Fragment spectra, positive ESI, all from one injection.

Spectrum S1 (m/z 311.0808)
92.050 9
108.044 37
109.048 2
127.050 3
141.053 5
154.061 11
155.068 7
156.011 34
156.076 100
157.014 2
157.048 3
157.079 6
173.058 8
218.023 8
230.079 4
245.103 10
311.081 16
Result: Fragments: 156.076 C6H10N3O2+, 108.044 C6H6NO+. [M+H]+ of C12H14N4O4S, probably Sulfadimethoxine, COc1cc(NS(=O)(=O)c2ccc(N)cc2)nc(OC)n1. tR 4.3 min.
Candidates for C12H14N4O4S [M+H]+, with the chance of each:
79% Sulfadimethoxine, COc1cc(NS(=O)(=O)c2ccc(N)cc2)nc(OC)n1
9% sulphamoprine, COc1cc(OC)nc(NS(=O)(=O)c2ccc(N)cc2)n1
5% Sulfadoxine, COc1ncnc(NS(=O)(=O)c2ccc(N)cc2)c1OC
7% something else

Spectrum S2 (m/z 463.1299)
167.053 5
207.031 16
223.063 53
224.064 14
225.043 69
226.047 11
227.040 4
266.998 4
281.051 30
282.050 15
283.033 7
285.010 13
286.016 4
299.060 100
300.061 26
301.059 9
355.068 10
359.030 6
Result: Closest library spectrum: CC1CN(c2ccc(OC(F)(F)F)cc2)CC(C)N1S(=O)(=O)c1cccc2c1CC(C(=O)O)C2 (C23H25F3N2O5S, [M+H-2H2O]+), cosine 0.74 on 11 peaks; too weak to name it. Formula: undetermined. tR 8.3 min.

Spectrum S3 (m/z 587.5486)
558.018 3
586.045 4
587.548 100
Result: The ion is C36H72N2NaO2+. This ion alone may not settle the call. tR 8.9 min.

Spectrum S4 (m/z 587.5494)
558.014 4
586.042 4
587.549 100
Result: The ion is C36H72N2NaO2+. This ion alone may not settle the call. tR 8.9 min.

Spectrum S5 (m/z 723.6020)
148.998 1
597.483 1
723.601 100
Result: Ion C44H80N2NaO4+, likely [M+Na]+ of C44H80N2O4; structure open. This ion alone may not settle the call. tR 9.6 min.

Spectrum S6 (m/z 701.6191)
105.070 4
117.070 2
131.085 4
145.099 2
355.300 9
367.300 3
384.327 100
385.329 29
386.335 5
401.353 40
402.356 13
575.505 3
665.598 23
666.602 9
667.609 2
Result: Peaks explained: 401.353 C26H45N2O+, 384.327 C26H42NO+. Tentative composition C44H81N2O4+. tR 9.6 min.
Candidates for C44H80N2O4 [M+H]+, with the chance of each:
28% CCCCCCC(O)CCCCCCCCCCC(=O)NCc1cccc(CNC(=O)CCCCCCCCCCC(O)CCCCCC)c1
17% CCCCCCC(O)CCCCCCCCCCC(=O)NCc1ccc(CNC(=O)CCCCCCCCCCC(O)CCCCCC)cc1
3% CCCCCCCC(O)CCCCCCCCCC(=O)NCc1cccc(CNC(=O)CCCCCCCCCC(O)CCCCCCC)c1
52% something else

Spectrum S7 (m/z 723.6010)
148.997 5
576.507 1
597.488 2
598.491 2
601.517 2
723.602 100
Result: Ion C44H80N2NaO4+, likely [M+Na]+ of C44H80N2O4; structure open. This ion alone may not settle the call. tR 9.6 min.

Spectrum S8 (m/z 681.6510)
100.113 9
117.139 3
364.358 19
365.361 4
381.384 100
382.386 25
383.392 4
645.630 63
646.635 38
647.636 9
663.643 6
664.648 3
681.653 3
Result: Fragments: 645.630 C42H81N2O2+, 381.384 C24H49N2O+. Tentatively CCCCCCC(O)CCCCCCCCCCC(=O)NCCCCCCNC(=O)CCCCCCCCCCC(O)CCCCCC or a related isomer (C42H84N2O4, [M+H]+). tR 9.6 min.
Candidates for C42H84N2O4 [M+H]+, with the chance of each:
51% CCCCCCC(O)CCCCCCCCCCC(=O)NCCCCCCNC(=O)CCCCCCCCCCC(O)CCCCCC
4% CCCCCCCCC(O)CCCCCCCCC(=O)NCCCCCCNC(=O)CCCCCCCCC(O)CCCCCCCC
45% something else

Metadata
Mass spectrometer: maXis
Preparation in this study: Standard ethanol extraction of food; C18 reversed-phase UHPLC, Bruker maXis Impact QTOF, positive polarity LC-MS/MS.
Material: standard mix
Method: C18 UHPLC, positive mode, maXis Impact
Run type: standard
Dataset: GFOP - Food - plate26 fruit/veg mixed
MassIVE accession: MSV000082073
